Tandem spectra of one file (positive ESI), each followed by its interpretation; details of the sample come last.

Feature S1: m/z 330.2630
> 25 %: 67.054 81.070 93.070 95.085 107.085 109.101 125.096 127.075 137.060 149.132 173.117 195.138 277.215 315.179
By mass alone: 109.101 C8H13+, 93.070 C7H9+, 81.070 C6H9+, 67.054 C5H7+. Formula candidates: C18H36NO4+ (score 0.35, explains 85%). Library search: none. Eluted at 224 s.

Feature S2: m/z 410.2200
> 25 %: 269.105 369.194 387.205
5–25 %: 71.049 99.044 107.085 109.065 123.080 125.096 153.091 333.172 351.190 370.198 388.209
By mass alone: 107.085 C8H11+. No formula scored well. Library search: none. Eluted at 224 s.

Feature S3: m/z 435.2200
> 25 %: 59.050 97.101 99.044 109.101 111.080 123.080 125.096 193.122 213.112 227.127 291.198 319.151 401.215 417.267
By mass alone: 109.101 C8H13+, 97.101 C7H13+, 59.050 C3H7O+. Formula candidates: C24H35O5S+ (score 0.29, explains 95%); C20H35O10+ (score 0.16, explains 91%). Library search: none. Eluted at 225 s.

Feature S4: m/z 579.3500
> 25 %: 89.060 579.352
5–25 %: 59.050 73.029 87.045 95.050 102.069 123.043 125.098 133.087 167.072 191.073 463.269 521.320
By mass alone: 89.060 C4H9O2+, 87.045 C4H7O2+, 73.029 C3H5O2+, 59.050 C3H7O+. Often a marker: 89.060 (polyethylene glycol unit); isomers are possible. No formula scored well. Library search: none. Eluted at 226 s.

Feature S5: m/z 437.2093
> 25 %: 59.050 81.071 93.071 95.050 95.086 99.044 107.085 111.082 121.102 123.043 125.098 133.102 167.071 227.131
By mass alone: 121.102 C9H13+, 111.082 C7H11O+, 95.086 C7H11+, 93.071 C7H9+, 81.071 C6H9+, 59.050 C3H7O+. No formula scored well. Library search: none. Eluted at 226 s.

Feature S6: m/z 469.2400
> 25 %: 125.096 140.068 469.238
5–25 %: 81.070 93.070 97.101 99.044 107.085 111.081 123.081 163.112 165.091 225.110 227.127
By mass alone: 107.085 C8H11+, 97.101 C7H13+, 93.070 C7H9+, 81.070 C6H9+. No formula scored well. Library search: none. Eluted at 226 s.

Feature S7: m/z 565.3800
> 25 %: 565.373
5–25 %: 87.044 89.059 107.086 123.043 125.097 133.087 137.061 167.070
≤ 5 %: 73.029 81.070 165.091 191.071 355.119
By mass alone: 107.086 C8H11+, 89.059 C4H9O2+, 87.044 C4H7O2+, 81.070 C6H9+, 73.029 C3H5O2+. Often a marker: 89.059 (polyethylene glycol unit); isomers are possible. No formula scored well. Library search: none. Eluted at 226 s.

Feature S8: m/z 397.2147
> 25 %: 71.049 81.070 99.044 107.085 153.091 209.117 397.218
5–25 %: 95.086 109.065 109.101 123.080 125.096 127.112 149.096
By mass alone: 107.085 C8H11+, 95.086 C7H11+, 81.070 C6H9+. Formula candidates: C20H33N2O4S+ (score 0.12, explains 96%). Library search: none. Eluted at 226 s.

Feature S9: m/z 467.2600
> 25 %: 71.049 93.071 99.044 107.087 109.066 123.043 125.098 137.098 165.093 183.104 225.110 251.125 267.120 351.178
By mass alone: 109.066 C7H9O+, 107.087 C8H11+, 93.071 C7H9+. No formula scored well. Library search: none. Eluted at 227 s.

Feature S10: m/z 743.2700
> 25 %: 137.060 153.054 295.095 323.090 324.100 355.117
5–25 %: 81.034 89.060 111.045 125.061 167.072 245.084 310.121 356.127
Best ion formula, uncertain: C41H43O13+. Another ion of the same compound would help confirm this. Estimated probability 0.61. Eluted at 227 s.
Assigned peaks: 355.117: C20H19O6+; 323.090: C19H15O5+; 295.095: C18H15O4+; 245.084: C7H17O9+; 153.054: C8H9O3+; 137.060: C8H9O2+; 125.061: C7H9O2+; 111.045: C6H7O2+; 89.060: C4H9O2+; 81.034: C5H5O+

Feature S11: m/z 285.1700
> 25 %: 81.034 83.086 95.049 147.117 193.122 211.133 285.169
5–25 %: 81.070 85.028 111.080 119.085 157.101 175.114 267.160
C15H25O5+; most likely C15H24O5 as [M+H]+. No structure assigned. Estimated probability 0.72. Eluted at 227 s.
Assigned peaks: 285.169: precursor; 267.160: C15H23O4+; 211.133: C12H19O3+; 193.122: C12H17O2+; 157.101: C12H13+; 147.117: C11H15+; 119.085: C9H11+; 111.080: C7H11O+; 95.049: C6H7O+; 85.028: C4H5O2+; 83.086: C6H11+; 81.070: C6H9+; 81.034: C5H5O+
Ranked candidates for C15H24O5 [M+H]+: O=C(CCCCCCCc1ccco1)OCC(O)CO (in silico) (0.11); CCC=CCC1C(=O)CCC1CC(=O)OCC(O)CO (0.10); something else (0.79)

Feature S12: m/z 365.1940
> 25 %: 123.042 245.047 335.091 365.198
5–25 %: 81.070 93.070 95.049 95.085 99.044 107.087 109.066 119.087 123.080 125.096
Best ion formula, uncertain: C20H29O6+. A better scan would help confirm this. Estimated probability 0.71. Eluted at 227 s.
Assigned peaks: 365.198: precursor; 123.080: C8H11O+; 119.087: C9H11+; 109.066: C7H9O+; 107.087: C8H11+; 99.044: C5H7O2+; 95.085: C7H11+; 95.049: C6H7O+; 93.070: C7H9+; 81.070: C6H9+

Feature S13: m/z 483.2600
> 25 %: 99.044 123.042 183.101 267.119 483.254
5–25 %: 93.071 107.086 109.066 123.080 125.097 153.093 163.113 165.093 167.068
By mass alone: 109.066 C7H9O+, 107.086 C8H11+, 93.071 C7H9+. No formula scored well. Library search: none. Eluted at 227 s.

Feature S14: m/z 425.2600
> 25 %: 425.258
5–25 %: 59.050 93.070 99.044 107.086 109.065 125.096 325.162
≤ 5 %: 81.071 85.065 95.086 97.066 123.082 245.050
By mass alone: 123.082 C8H11O+, 107.086 C8H11+, 95.086 C7H11+, 93.070 C7H9+, 81.071 C6H9+, 59.050 C3H7O+. No formula scored well. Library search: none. Eluted at 227 s.

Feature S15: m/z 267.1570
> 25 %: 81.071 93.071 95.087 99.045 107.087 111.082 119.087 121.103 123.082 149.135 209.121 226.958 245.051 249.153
Ion formula C15H23O4+; adduct and structure open. A better scan would help confirm this. Estimated probability 0.97. Eluted at 228 s.
Assigned peaks: 111.082: C7H11O+; 107.087: C8H11+; 99.045: C5H7O2+; 95.087: C7H11+; 93.071: C7H9+; 81.071: C6H9+
Ranked candidates for C15H22O4 [M+H]+: CC1=COC2OC3(C)CCC4C(C)CCC1C24OO3 (0.12); something else (0.88)

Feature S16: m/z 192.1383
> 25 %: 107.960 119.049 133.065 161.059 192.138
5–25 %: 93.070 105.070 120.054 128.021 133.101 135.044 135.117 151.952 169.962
Ion formula C12H18NO+; adduct and structure open. A better scan would help confirm this. Estimated probability 0.94. Eluted at 228 s.
Assigned peaks: 192.138: precursor; 135.117: C10H15+; 133.101: C10H13+; 133.065: C9H9O+; 119.049: C8H7O+; 105.070: C8H9+; 93.070: C7H9+

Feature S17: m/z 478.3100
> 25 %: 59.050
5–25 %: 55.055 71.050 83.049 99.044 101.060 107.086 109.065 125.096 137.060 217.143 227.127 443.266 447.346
By mass alone: 107.086 C8H11+, 59.050 C3H7O+, 55.055 C4H7+. No formula scored well. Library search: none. Eluted at 228 s.

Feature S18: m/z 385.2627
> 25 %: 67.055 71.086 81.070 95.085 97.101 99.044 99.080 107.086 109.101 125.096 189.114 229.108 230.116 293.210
Best ion formula, uncertain: C21H37O6+. Estimated probability 0.56. Eluted at 228 s.
Assigned peaks: 293.210: C18H29O3+; 229.108: C11H17O5+; 109.101: C8H13+; 107.086: C8H11+; 99.080: C6H11O+; 99.044: C5H7O2+; 97.101: C7H13+; 95.085: C7H11+; 81.070: C6H9+; 71.086: C5H11+; 67.055: C5H7+

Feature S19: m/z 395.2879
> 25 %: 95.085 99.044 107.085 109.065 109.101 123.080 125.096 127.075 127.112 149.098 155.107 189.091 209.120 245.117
Best ion formula, uncertain: C22H39N2O4+. A better scan would help confirm this. Estimated probability 0.59. Eluted at 229 s.
Assigned peaks: 189.091: C12H13O2+; 155.107: C9H15O2+; 127.112: C8H15O+; 127.075: C7H11O2+; 123.080: C8H11O+; 109.101: C8H13+; 109.065: C7H9O+; 107.085: C8H11+; 99.044: C5H7O2+; 95.085: C7H11+

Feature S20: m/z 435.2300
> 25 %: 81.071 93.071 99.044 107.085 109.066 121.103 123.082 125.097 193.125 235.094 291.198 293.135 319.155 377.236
By mass alone: 123.082 C8H11O+, 121.103 C9H13+, 93.071 C7H9+, 81.071 C6H9+. No formula scored well. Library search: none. Eluted at 229 s.

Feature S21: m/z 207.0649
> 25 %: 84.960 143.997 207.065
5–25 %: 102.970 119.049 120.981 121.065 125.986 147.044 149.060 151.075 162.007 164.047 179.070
Best ion formula, uncertain: C11H11O4+. Some main peaks are unassigned, so the spectrum may be mixed. Eluted at 230 s.

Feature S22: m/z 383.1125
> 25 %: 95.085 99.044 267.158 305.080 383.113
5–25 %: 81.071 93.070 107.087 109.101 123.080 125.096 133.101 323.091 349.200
C21H19O7+; most likely C21H18O7 as [M+H]+. No structure assigned. Estimated probability 0.75. Eluted at 230 s.
Assigned peaks: 383.113: precursor; 323.091: C19H15O5+; 305.080: C19H13O4+; 133.101: C10H13+; 123.080: C8H11O+; 107.087: C8H11+; 99.044: C5H7O2+; 95.085: C7H11+; 93.070: C7H9+; 81.071: C6H9+

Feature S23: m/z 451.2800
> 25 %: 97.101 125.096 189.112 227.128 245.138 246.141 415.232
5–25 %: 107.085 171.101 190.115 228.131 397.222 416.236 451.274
By mass alone: 97.101 C7H13+. No formula scored well. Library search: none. Eluted at 231 s.

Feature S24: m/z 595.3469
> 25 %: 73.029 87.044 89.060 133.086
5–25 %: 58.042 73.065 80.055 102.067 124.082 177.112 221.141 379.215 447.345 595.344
Best ion formula, uncertain: C32H51O10+. Another ion of the same compound would help confirm this. Estimated probability 0.89. Eluted at 231 s.
Assigned peaks: 595.344: precursor; 447.345: C28H47O4+; 379.215: C21H31O6+; 177.112: C8H17O4+; 133.086: C6H13O3+; 89.060: C4H9O2+; 87.044: C4H7O2+; 73.065: C4H9O+; 73.029: C3H5O2+

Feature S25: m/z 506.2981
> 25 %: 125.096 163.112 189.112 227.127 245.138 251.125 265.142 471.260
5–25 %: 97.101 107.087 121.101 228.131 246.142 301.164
Best ion formula, uncertain: C24H44NO10+. Estimated probability 0.81. Eluted at 231 s.
Assigned peaks: 471.260: C24H39O9+; 301.164: C15H25O6+; 265.142: C15H21O4+; 245.138: C12H21O5+; 227.127: C12H19O4+; 189.112: C9H17O4+; 163.112: C11H15O+; 121.101: C9H13+; 107.087: C8H11+; 97.101: C7H13+

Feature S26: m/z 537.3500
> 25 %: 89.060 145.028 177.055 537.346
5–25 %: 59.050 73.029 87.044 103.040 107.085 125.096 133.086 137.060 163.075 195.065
By mass alone: 89.060 C4H9O2+, 87.044 C4H7O2+, 73.029 C3H5O2+, 59.050 C3H7O+. Often a marker: 89.060 (polyethylene glycol unit); isomers are possible. No formula scored well. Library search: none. Eluted at 232 s.

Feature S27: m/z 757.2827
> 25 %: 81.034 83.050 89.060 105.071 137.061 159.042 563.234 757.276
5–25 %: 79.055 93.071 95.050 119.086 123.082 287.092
By mass alone: 123.082 C8H11O+, 119.086 C9H11+, 93.071 C7H9+, 89.060 C4H9O2+, 79.055 C6H7+. Often a marker: 89.060 (polyethylene glycol unit); isomers are possible. No formula scored well. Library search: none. Eluted at 232 s.

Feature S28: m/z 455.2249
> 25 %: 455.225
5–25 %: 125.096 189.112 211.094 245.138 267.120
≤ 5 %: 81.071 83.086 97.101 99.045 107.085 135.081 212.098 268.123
Best ion formula, uncertain: C21H36NaO9+. Eluted at 232 s.
Assigned peaks: 455.225: precursor; 267.120: C12H20NaO5+; 211.094: C9H16NaO4+; 189.112: C9H17O4+; 135.081: C9H11O+; 107.085: C8H11+; 99.045: C5H7O2+; 97.101: C7H13+; 83.086: C6H11+; 81.071: C6H9+

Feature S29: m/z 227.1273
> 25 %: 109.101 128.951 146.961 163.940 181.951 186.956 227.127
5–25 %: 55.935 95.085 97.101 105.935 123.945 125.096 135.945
Ion formula C12H19O4+; adduct and structure open. A better scan would help confirm this. Some main peaks are unassigned, so the spectrum may be mixed. Eluted at 233 s.

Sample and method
Species: Homo sapiens
Instrument: Q Exactive
Preparation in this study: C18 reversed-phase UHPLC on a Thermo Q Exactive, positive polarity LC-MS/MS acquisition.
Material: feces
Method: C18 RP-UHPLC, positive mode, Q Exactive
Data set: ONR HumanStudy
